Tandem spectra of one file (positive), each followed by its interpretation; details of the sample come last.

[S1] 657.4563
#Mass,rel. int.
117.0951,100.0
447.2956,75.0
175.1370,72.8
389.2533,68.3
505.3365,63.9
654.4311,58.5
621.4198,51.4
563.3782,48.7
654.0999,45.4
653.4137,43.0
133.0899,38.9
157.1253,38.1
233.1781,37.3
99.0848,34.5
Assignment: Tentative composition C34H66NaO10+. The call may need more than this one scan. Some main peaks are unassigned, so the spectrum may be mixed. It comes off at 9.6 min.

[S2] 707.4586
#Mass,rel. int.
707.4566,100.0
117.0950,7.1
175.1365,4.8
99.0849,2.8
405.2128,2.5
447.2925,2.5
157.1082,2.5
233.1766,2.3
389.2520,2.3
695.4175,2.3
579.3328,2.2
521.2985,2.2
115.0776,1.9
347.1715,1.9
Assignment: Tentative composition C34H68NaO13+. This scan alone may not settle the call. It comes off at 8.2 min.

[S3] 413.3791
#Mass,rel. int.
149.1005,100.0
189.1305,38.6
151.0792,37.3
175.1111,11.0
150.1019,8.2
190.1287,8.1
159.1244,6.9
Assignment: Tentative composition C29H49O+. This scan alone may not settle the call. Some main peaks are unassigned, so the spectrum may be mixed. It comes off at 8.0 min.

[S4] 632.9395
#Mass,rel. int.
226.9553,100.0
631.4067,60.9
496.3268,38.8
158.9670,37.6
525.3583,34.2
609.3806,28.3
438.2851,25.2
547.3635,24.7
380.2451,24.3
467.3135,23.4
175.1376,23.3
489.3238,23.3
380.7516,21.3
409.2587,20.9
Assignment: Reads as inorganic or metal-containing ion. This scan alone may not settle the call. It comes off at 12.0 min.

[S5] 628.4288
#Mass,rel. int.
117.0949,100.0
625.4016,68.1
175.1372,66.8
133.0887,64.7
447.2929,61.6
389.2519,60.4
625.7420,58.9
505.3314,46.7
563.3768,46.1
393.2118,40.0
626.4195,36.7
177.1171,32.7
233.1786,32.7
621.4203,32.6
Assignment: Reads as siloxane background ion. This scan alone may not settle the call. It comes off at 9.0 min.

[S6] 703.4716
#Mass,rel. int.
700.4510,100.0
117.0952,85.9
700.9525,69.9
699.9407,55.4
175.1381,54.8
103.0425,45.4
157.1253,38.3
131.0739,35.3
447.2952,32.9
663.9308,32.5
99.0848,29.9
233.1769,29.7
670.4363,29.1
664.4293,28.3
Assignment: Unknown. It comes off at 8.4 min.

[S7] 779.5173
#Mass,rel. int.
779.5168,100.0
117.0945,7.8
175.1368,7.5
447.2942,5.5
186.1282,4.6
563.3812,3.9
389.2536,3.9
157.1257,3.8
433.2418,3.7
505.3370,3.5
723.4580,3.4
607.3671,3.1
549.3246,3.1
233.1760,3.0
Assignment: Neutral losses: C4H8 to 723.4580. It comes off at 8.9 min.

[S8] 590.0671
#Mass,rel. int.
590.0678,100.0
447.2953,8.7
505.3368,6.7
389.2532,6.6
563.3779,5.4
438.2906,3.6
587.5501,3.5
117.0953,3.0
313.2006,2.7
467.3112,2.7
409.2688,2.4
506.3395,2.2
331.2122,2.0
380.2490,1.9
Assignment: Reads as inorganic or metal-containing ion. This scan alone may not settle the call. It comes off at 10.1 min.

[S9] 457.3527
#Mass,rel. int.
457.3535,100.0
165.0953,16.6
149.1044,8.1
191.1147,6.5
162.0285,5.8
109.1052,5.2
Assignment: Tentative composition C26H49O6+. This scan alone may not settle the call. It comes off at 8.0 min.

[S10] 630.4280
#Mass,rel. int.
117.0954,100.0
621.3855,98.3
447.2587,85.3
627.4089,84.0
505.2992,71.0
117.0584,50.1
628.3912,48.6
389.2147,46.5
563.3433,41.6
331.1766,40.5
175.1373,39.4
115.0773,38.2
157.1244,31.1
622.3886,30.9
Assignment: No annotation. It comes off at 8.3 min.

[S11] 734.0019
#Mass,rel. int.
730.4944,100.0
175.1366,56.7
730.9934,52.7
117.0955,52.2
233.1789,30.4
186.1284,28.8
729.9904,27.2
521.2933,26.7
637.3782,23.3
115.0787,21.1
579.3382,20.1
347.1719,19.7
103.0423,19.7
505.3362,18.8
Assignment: Not annotated. It comes off at 8.3 min.

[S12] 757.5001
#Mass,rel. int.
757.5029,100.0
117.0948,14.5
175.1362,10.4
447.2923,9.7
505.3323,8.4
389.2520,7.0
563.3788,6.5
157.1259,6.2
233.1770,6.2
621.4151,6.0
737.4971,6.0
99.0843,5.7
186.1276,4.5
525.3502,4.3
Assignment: Neutral losses: HF to 737.4971. It comes off at 9.0 min.

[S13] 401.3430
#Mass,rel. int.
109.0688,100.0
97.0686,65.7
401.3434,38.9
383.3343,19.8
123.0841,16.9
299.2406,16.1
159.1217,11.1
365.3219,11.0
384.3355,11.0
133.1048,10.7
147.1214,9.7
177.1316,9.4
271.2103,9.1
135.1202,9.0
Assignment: Neutral losses: H2O to 383.3343, 2 H2O to 365.3219. Peaks explained: 383.3343 C27H43O+, 299.2406 C21H31O+. Ion C27H45O2+, likely [M+H]+ of C27H44O2; structure open. Some main peaks are unassigned, so the spectrum may be mixed. It comes off at 8.2 min.

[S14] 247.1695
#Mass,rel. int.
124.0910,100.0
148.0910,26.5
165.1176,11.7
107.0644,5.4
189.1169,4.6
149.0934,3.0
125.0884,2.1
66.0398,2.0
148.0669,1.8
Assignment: Tentative composition C12H19N6+. This scan alone may not settle the call. Some main peaks are unassigned, so the spectrum may be mixed. It comes off at 12.3 min.

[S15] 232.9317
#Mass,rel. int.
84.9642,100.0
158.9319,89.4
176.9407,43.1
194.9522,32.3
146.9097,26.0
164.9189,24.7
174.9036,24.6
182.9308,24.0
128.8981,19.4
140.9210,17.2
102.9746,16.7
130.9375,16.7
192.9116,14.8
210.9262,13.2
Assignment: Reads as inorganic or metal-containing ion. It comes off at 12.5 min.

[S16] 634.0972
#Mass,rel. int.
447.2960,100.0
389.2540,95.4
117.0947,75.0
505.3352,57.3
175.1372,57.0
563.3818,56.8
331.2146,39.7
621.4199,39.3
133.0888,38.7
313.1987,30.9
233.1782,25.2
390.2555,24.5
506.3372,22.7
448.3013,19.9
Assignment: Unknown. It comes off at 8.6 min.

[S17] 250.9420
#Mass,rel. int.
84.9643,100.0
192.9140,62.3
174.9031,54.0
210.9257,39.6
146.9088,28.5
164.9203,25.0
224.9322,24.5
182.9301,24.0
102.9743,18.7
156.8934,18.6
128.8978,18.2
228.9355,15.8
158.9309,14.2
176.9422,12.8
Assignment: Reads as inorganic or metal-containing ion. It comes off at 12.5 min.

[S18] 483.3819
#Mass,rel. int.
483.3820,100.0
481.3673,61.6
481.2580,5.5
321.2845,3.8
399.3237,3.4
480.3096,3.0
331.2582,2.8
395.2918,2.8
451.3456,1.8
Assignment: Tentative composition C30H52NaO3+. This scan alone may not settle the call. It comes off at 8.1 min.

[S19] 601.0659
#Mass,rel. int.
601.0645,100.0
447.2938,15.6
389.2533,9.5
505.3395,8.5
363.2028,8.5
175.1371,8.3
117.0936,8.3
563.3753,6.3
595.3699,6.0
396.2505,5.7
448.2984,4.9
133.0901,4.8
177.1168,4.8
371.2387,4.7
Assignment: Unknown. It comes off at 9.1 min.

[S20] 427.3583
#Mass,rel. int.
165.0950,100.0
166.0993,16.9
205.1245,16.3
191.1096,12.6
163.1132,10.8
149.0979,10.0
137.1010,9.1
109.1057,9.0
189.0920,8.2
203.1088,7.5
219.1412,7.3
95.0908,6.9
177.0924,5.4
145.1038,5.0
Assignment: Tentative composition C29H47O2+. This scan alone may not settle the call. Some main peaks are unassigned, so the spectrum may be mixed. It comes off at 8.3 min.

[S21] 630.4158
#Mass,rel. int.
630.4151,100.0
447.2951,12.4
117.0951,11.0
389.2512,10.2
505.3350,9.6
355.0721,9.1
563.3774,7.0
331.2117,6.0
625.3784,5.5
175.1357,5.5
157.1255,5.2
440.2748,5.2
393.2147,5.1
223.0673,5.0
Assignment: Reads as siloxane background ion. This scan alone may not settle the call. It comes off at 9.0 min.

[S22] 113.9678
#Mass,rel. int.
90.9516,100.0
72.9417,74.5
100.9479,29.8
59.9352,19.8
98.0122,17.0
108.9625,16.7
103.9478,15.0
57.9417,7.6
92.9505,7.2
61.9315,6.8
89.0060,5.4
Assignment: Reads as inorganic or metal-containing ion. It comes off at 12.5 min.

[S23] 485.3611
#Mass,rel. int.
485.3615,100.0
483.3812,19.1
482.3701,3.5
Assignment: Composition C29H50NaO4+; not identified further. This ion alone may not settle the call. It comes off at 8.3 min.

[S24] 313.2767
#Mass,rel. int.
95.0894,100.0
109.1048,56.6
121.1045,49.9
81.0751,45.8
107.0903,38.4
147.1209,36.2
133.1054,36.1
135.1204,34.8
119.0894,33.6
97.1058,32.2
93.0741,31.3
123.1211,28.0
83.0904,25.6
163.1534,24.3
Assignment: Tentative composition C19H37O3+. This scan alone may not settle the call. Some main peaks are unassigned, so the spectrum may be mixed. It comes off at 7.7 min.

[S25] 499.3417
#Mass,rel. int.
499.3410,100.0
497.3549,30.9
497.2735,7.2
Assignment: Tentative composition C29H48NaO5+. This scan alone may not settle the call. It comes off at 8.1 min.

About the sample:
Source: Mus musculus
Instrument: impact
Study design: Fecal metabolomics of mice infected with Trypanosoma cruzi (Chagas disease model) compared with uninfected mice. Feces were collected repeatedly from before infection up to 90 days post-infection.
Sample: infection phase: post; extract: 50% methanol; treatment: Trypanosoma cruzi infection (CL+Luc); latitude and longitude as deposited: 32.84 N, 117.26 W; material: feces; method: LC-MS C18 positive ESI, maXis Impact; health: Chagas disease (infected); time: day 17 post-infection
